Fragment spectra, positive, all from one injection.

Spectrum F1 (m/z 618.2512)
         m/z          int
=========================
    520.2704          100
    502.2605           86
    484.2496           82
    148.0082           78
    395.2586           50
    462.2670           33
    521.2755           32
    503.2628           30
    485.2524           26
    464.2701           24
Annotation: Tentative composition C26H46NNaO10PS+. tR 260 s.
Ranked candidates for C26H46NO10PS [M+Na]+: 17% CC(CCC(=O)NCCS(=O)(=O)O)C1CCC2C3C(O)CC4CC(OP(=O)(O)O)CCC4(C)C3CC(O)C12C; 83% other

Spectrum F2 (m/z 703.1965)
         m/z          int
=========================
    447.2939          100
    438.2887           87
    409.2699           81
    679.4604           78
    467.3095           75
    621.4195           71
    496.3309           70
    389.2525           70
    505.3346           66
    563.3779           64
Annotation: Unassigned. tR 687 s.

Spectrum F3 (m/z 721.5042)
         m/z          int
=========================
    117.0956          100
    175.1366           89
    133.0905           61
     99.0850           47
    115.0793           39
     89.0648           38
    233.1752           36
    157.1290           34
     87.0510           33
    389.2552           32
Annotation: No confident match or formula. tR 545 s.

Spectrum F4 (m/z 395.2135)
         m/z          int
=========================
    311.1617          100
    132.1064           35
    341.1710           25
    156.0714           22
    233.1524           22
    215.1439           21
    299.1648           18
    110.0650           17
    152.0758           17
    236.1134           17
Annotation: Probably not a sample metabolite as such: calcium adduct ion, CaC15H37N3O4S+. tR 118 s.

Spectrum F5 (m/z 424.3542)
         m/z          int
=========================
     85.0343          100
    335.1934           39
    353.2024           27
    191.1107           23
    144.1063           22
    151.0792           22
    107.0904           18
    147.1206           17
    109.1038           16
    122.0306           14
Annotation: No annotation. tR 404 s.

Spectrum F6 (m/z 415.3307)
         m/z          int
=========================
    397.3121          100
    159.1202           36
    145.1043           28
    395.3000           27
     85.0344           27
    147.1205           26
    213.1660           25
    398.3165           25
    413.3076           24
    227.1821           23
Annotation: Unknown. tR 332 s.

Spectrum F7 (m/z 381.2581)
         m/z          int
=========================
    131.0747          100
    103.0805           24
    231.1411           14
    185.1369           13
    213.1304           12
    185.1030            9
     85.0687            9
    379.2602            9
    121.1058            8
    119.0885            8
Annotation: Tentative formulas, best first: C21H37N2O2S+ 0.08. tR 271 s.

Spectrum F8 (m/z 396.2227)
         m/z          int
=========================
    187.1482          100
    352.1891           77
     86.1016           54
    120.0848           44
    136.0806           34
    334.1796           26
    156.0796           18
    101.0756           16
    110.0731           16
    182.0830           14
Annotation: Tentative composition C24H30NO4+. tR 187 s.

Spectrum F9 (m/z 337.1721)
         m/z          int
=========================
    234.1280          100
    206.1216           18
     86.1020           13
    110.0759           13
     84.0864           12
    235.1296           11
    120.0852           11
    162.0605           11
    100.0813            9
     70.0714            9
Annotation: Tentative composition C15H26N2NaO5+. Another ion of the same compound would help confirm this. tR 179 s.

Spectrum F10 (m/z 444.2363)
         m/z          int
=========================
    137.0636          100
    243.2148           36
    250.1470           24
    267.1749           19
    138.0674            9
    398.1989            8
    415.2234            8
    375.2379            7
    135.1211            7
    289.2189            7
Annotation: Tentative composition C20H34N3O8+. The call may need more than this one scan. Much of the strong signal is not assigned to this ion. tR 285 s.

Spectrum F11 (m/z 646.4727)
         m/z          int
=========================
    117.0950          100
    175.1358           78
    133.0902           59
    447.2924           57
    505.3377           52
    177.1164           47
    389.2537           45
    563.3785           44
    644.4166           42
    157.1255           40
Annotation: Tentative composition C31H68NO12+. The call may need more than this one scan. Much of the strong signal is not assigned to this ion. tR 554 s.

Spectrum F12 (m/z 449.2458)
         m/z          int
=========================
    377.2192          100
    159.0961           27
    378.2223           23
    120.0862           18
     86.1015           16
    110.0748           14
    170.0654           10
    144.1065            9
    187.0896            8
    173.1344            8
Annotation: Small ions: 173.1344 C13H17+. tR 237 s.

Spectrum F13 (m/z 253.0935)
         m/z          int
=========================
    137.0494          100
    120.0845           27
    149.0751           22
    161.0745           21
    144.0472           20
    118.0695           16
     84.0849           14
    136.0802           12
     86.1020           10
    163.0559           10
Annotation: The ion is C10H13N4O4+. This scan alone may not settle the call. Much of the strong signal is not assigned to this ion. tR 59 s.

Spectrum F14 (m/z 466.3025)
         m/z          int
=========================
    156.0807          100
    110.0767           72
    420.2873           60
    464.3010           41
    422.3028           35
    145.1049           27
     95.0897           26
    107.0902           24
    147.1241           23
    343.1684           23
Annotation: Small ions: 147.1241 C5H15N4O+. tR 270 s.

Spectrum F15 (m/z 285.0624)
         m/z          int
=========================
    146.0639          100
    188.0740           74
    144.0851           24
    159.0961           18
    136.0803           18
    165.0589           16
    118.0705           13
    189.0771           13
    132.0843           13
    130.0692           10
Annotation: Tentative composition C11H14N2O5P+. This scan alone may not settle the call. Much of the strong signal is not assigned to this ion. tR 64 s.

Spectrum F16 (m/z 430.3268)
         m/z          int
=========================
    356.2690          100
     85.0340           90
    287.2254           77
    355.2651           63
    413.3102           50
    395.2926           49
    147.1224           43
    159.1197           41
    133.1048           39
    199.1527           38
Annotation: Neutral losses: H2O + NH3 to 395.2926. tR 329 s.

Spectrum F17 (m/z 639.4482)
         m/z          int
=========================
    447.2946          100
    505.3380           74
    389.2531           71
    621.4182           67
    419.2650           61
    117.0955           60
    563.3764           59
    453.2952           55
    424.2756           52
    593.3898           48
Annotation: Unknown. tR 613 s.

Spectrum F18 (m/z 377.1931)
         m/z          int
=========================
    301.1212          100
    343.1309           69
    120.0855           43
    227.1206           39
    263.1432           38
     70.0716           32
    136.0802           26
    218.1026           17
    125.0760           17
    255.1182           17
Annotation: Tentative composition C16H29N2O8+. This scan alone may not settle the call. Much of the strong signal is not assigned to this ion. tR 188 s.

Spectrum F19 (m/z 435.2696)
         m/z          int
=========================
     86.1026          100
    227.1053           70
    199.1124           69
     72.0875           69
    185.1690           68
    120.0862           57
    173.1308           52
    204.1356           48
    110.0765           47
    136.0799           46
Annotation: Not annotated. tR 201 s.

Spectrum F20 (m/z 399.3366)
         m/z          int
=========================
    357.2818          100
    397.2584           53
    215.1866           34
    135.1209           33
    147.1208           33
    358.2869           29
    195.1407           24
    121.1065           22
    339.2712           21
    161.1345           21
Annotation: Tentative composition C21H43N4O3+. The call may need more than this one scan. Much of the strong signal is not assigned to this ion. tR 372 s.

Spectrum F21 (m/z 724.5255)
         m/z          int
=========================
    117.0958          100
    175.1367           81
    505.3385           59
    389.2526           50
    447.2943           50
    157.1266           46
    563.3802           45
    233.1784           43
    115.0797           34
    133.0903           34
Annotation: No confident match or formula. tR 557 s.

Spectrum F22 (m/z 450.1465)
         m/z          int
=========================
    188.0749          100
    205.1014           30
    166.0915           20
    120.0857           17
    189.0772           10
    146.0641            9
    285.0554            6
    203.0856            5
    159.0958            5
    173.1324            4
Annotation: Not annotated. tR 64 s.

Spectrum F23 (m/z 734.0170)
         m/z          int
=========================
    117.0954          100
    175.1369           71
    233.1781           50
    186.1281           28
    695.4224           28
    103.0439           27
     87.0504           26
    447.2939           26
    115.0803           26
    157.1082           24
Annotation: Unassigned. tR 505 s.

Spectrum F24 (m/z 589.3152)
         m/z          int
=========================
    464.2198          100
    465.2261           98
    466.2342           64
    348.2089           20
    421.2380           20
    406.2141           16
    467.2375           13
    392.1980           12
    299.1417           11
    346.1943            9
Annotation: Tentative formulas, best first: C31H45N2O9+ 0.19. tR 296 s.

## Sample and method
Sample origin: Mus musculus
MS platform: impact
Study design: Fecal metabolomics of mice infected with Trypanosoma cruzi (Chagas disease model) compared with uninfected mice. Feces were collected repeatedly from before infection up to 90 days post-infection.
Time: day 7 post-infection
Method: LC-MS C18 positive ESI, maXis Impact
Extract: 50% methanol
Treatment: uninfected control
Health: healthy
Latitude and longitude as deposited: 32.84 N, 117.26 W
Material: feces
Infection phase: post
